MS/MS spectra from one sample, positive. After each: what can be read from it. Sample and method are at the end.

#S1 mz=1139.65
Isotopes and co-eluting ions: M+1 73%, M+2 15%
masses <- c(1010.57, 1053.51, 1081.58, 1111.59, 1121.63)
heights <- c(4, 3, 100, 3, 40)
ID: Likely Aureobasidin A, CCC(C)C1NC(=O)C2CCCN2C(=O)C(Cc2ccccc2)N(C)C(=O)C(Cc2ccccc2)NC(=O)C(C(C)C)N(C)C(=O)C(C(C)CC)OC(=O)C(C(C)(C)O)N(C)C(=O)C(CC(C)C)NC(=O)C(C(C)C)N(C)C1=O or a close isomer (C60H92N8O11, [M+K]+). This ion alone may not settle the call. Eluted at 49.5 min. CE 35.

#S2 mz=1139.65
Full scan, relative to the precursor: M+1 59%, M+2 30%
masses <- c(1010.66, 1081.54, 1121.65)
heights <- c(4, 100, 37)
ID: Tentative composition C60H92KN8O11+. This ion alone may not settle the call. Eluted at 49.7 min. CE 35.

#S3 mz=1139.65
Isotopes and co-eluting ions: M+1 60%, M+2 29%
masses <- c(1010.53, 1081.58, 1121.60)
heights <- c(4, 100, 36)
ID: Tentatively Aureobasidin A, CCC(C)C1NC(=O)C2CCCN2C(=O)C(Cc2ccccc2)N(C)C(=O)C(Cc2ccccc2)NC(=O)C(C(C)C)N(C)C(=O)C(C(C)CC)OC(=O)C(C(C)(C)O)N(C)C(=O)C(CC(C)C)NC(=O)C(C(C)C)N(C)C1=O or a related isomer (C60H92N8O11, [M+K]+). This ion alone may not settle the call. Eluted at 49.5 min. CE 35.

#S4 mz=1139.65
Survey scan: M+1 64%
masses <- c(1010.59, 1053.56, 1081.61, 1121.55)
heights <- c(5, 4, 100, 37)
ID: Likely Aureobasidin A, CCC(C)C1NC(=O)C2CCCN2C(=O)C(Cc2ccccc2)N(C)C(=O)C(Cc2ccccc2)NC(=O)C(C(C)C)N(C)C(=O)C(C(C)CC)OC(=O)C(C(C)(C)O)N(C)C(=O)C(CC(C)C)NC(=O)C(C(C)C)N(C)C1=O or a close isomer (C60H92N8O11, [M+K]+). This ion alone may not settle the call. Eluted at 49.7 min. CE 35.

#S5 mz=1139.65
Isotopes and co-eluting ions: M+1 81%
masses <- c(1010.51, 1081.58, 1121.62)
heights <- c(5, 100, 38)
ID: Likely Aureobasidin A, CCC(C)C1NC(=O)C2CCCN2C(=O)C(Cc2ccccc2)N(C)C(=O)C(Cc2ccccc2)NC(=O)C(C(C)C)N(C)C(=O)C(C(C)CC)OC(=O)C(C(C)(C)O)N(C)C(=O)C(CC(C)C)NC(=O)C(C(C)C)N(C)C1=O or a close isomer (C60H92N8O11, [M+K]+). This ion alone may not settle the call. Eluted at 49.6 min. CE 35.

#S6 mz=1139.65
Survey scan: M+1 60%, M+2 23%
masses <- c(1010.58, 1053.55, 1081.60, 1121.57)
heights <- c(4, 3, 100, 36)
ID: Likely Aureobasidin A, CCC(C)C1NC(=O)C2CCCN2C(=O)C(Cc2ccccc2)N(C)C(=O)C(Cc2ccccc2)NC(=O)C(C(C)C)N(C)C(=O)C(C(C)CC)OC(=O)C(C(C)(C)O)N(C)C(=O)C(CC(C)C)NC(=O)C(C(C)C)N(C)C1=O or a close isomer (C60H92N8O11, [M+K]+). This ion alone may not settle the call. Eluted at 49.6 min. CE 35.

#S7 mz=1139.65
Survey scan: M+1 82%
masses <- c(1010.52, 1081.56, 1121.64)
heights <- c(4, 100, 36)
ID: Likely Aureobasidin A, CCC(C)C1NC(=O)C2CCCN2C(=O)C(Cc2ccccc2)N(C)C(=O)C(Cc2ccccc2)NC(=O)C(C(C)C)N(C)C(=O)C(C(C)CC)OC(=O)C(C(C)(C)O)N(C)C(=O)C(CC(C)C)NC(=O)C(C(C)C)N(C)C1=O or a close isomer (C60H92N8O11, [M+K]+). This ion alone may not settle the call. Eluted at 49.7 min. CE 35.

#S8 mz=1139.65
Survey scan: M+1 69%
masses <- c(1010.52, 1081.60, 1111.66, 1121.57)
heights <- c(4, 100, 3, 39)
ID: Likely Aureobasidin A, CCC(C)C1NC(=O)C2CCCN2C(=O)C(Cc2ccccc2)N(C)C(=O)C(Cc2ccccc2)NC(=O)C(C(C)C)N(C)C(=O)C(C(C)CC)OC(=O)C(C(C)(C)O)N(C)C(=O)C(CC(C)C)NC(=O)C(C(C)C)N(C)C1=O or a close isomer (C60H92N8O11, [M+K]+). This ion alone may not settle the call. Eluted at 49.5 min. CE 35.

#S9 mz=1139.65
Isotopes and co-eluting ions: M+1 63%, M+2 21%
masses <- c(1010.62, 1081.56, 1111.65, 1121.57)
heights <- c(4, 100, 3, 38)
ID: Tentative composition C60H92KN8O11+. This ion alone may not settle the call. Eluted at 49.4 min. CE 35.

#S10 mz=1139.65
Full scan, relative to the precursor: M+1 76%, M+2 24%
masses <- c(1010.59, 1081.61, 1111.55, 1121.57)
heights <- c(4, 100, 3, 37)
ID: Tentatively Aureobasidin A, CCC(C)C1NC(=O)C2CCCN2C(=O)C(Cc2ccccc2)N(C)C(=O)C(Cc2ccccc2)NC(=O)C(C(C)C)N(C)C(=O)C(C(C)CC)OC(=O)C(C(C)(C)O)N(C)C(=O)C(CC(C)C)NC(=O)C(C(C)C)N(C)C1=O or a related isomer (C60H92N8O11, [M+K]+). This ion alone may not settle the call. Eluted at 49.4 min. CE 35.

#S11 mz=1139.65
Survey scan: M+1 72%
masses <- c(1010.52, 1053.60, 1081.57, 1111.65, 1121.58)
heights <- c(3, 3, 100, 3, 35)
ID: Tentatively Aureobasidin A, CCC(C)C1NC(=O)C2CCCN2C(=O)C(Cc2ccccc2)N(C)C(=O)C(Cc2ccccc2)NC(=O)C(C(C)C)N(C)C(=O)C(C(C)CC)OC(=O)C(C(C)(C)O)N(C)C(=O)C(CC(C)C)NC(=O)C(C(C)C)N(C)C1=O or a related isomer (C60H92N8O11, [M+K]+). This ion alone may not settle the call. Eluted at 49.8 min. CE 35.

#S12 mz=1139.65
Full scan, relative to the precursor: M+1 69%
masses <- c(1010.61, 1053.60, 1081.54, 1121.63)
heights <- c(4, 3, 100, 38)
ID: Tentative composition C60H92KN8O11+. This ion alone may not settle the call. Eluted at 49.6 min. CE 35.

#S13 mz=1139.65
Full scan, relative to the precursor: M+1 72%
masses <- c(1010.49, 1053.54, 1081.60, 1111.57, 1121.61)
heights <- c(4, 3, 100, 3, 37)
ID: Tentatively Aureobasidin A, CCC(C)C1NC(=O)C2CCCN2C(=O)C(Cc2ccccc2)N(C)C(=O)C(Cc2ccccc2)NC(=O)C(C(C)C)N(C)C(=O)C(C(C)CC)OC(=O)C(C(C)(C)O)N(C)C(=O)C(CC(C)C)NC(=O)C(C(C)C)N(C)C1=O or a related isomer (C60H92N8O11, [M+K]+). This ion alone may not settle the call. Eluted at 49.5 min. CE 35.

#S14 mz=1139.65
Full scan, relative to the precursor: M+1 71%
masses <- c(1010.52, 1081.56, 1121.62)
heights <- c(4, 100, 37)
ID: Tentative composition C60H92KN8O11+. This ion alone may not settle the call. Eluted at 49.4 min. CE 35.

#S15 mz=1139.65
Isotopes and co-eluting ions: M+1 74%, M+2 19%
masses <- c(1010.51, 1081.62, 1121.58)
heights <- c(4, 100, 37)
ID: Tentatively Aureobasidin A, CCC(C)C1NC(=O)C2CCCN2C(=O)C(Cc2ccccc2)N(C)C(=O)C(Cc2ccccc2)NC(=O)C(C(C)C)N(C)C(=O)C(C(C)CC)OC(=O)C(C(C)(C)O)N(C)C(=O)C(CC(C)C)NC(=O)C(C(C)C)N(C)C1=O or a related isomer (C60H92N8O11, [M+K]+). This ion alone may not settle the call. Eluted at 49.8 min. CE 35.

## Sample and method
Source given for the study: Brassica oleracea var. capitata
Instrument: LTQ-FT (Thermo Fisher Scientific)
Sample: cultivar: T-767; organism: Brassica oleracea var. capitata; tissue: leaf
Study: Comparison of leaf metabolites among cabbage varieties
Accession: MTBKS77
